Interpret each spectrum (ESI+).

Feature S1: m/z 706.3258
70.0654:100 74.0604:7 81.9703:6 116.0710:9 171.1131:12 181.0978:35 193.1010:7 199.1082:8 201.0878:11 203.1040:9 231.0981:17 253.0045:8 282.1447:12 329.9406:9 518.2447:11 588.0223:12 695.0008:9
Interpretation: Small ions: 171.1131 C8H15N2O2+, 116.0710 C5H10NO2+, 74.0604 C3H8NO+, 70.0654 C4H8N+. Commonly read as 70.0654 (proline immonium), though other structures fit. No formula scored well. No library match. It comes off at 1.3 min.

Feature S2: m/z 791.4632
62.9819:5 70.0656:8[C4H8N+] 80.9143:6 86.0965:8[C5H12N+] 88.0428:5 241.0940:7 244.1288:9 252.0221:7 275.0200:6 308.1584:38 407.2266:100 408.2295:30
Interpretation: Best ion formula, uncertain: C36H64N8NaO10+. Another ion of the same compound would help confirm this. Estimated probability 0.73. It comes off at 3.4 min.

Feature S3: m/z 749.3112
58.9378:3 83.9408:5 84.0444:5[C4H6NO+] 85.9721:3 120.0812:100[C8H10N+] 121.0846:8 132.1547:3 147.0769:25[C5H11N2O3+] 165.1026:40[C9H13N2O+] 174.1056:4 199.0732:4 239.2651:4 242.0812:9[C14H12NO3+] 259.1077:4 271.9008:4 276.1346:9[C14H18N3O3+] 277.0424:4 345.1537:4 586.9913:4 665.7391:5
Interpretation: Ion C32H45N8O13+, likely [M+H]+ of C32H44N8O13; structure open. Estimated probability 0.85. It comes off at 2.7 min.
Possible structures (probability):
- C=C(NC(=O)C(CCC(N)=O)NC(=O)C(N)Cc1ccccc1)C(=O)NC(CCC(=O)O)C(=O)NC(CCC(=O)O)C(=O)NC(CCC(N)=O)C(=O)O as [M+H]+ (in silico) 0.16
- NC(=O)CCC(NC(=O)C(CCC(=O)O)NC(=O)C(CCC(=O)O)NC(=O)C(CO)NC(=O)C(CCC(N)=O)NC(=O)C(N)Cc1ccccc1)C(=O)O as [M+H-H2O]+ 0.10
- not listed 0.74

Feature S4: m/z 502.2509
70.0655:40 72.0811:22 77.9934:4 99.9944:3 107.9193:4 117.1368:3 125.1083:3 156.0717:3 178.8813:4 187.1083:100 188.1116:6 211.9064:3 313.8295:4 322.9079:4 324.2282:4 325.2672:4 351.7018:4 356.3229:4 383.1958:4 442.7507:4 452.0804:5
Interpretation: Small ions: 72.0811 C4H10N+, 70.0655 C4H8N+. Commonly read as 70.0655 (proline immonium), though other structures fit. No formula scored well. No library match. It comes off at 2.2 min.

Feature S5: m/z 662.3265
70.0654:46[C4H8N+] 72.0811:16[C4H10N+] 86.0964:5[C5H12N+] 110.0714:10[C5H8N3+] 130.0503:7[C5H8NO3+] 147.0766:44[C5H11N2O3+] 176.0823:6[C9H10N3O+] 221.1028:7 227.1037:5 244.1292:93[C10H18N3O4+] 245.1332:8 249.0980:42 260.1148:5[C12H14N5O2+] 278.1246:44 304.0077:5 306.1198:100 307.1223:6 355.9795:5 391.2085:10 419.2035:24 420.2072:5 453.0336:5
Interpretation: Ion C29H44N9O9+, likely [M+H]+ of C29H43N9O9; structure open. Estimated probability 0.73. It comes off at 2.9 min.
Possible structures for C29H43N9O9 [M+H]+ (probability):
- CCC(C)C(NC(=O)CNC(=O)C(Cc1cnc[nH]1)NC(=O)C1CCC(=O)N1)C(=O)N1CCCC1C(=O)NC(CCC(N)=O)C(=O)O (in silico) 0.08
- CC(C)CC(NC(=O)CNC(=O)C(Cc1cnc[nH]1)NC(=O)C1CCC(=O)N1)C(=O)N1CCCC1C(=O)NC(CCC(N)=O)C(=O)O (in silico) 0.05
- not listed 0.87

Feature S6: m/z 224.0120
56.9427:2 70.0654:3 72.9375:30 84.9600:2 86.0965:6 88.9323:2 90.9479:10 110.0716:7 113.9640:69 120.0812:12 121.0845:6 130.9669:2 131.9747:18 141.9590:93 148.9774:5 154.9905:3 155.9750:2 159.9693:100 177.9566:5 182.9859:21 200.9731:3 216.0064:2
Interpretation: Likely inorganic or metal-containing ion. Estimated probability 0.80. It comes off at 1.5 min.

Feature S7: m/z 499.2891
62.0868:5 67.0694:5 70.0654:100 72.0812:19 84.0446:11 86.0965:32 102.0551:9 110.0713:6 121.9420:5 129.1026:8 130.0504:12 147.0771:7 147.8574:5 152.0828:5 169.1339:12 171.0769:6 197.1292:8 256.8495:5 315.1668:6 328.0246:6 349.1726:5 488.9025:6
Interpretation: Small ions: 171.0769 C7H11N2O3+, 169.1339 C9H17N2O+, 147.0771 C5H11N2O3+, 130.0504 C5H8NO3+, 129.1026 C6H13N2O+, 110.0713 C5H8N3+, 102.0551 C4H8NO2+, 86.0965 C5H12N+, 84.0446 C4H6NO+, 72.0812 C4H10N+, 70.0654 C4H8N+. Commonly read as 86.0965 (leucine or isoleucine immonium), 70.0654 (proline immonium), though other structures fit. No formula scored well. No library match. It comes off at 3.0 min.

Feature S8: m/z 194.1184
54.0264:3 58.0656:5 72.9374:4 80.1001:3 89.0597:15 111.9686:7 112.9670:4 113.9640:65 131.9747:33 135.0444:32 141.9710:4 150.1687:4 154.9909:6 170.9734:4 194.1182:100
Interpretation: Best ion formula, uncertain: C11H16NO2+. It comes off at 2.4 min.

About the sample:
Organism: Staphylococcus aureus
MS platform: Q Exactive
Preparation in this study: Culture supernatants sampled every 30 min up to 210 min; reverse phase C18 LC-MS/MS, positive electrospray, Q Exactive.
Sample metadata: material: culture supernatant; medium: cation-adjusted Mueller-Hinton broth; method: C18 reverse phase, positive mode, Q Exactive; time: 150 min
Project: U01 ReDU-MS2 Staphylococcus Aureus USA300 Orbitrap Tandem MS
Keywords: RPMI, CA-MHB, Exo-metabolomics
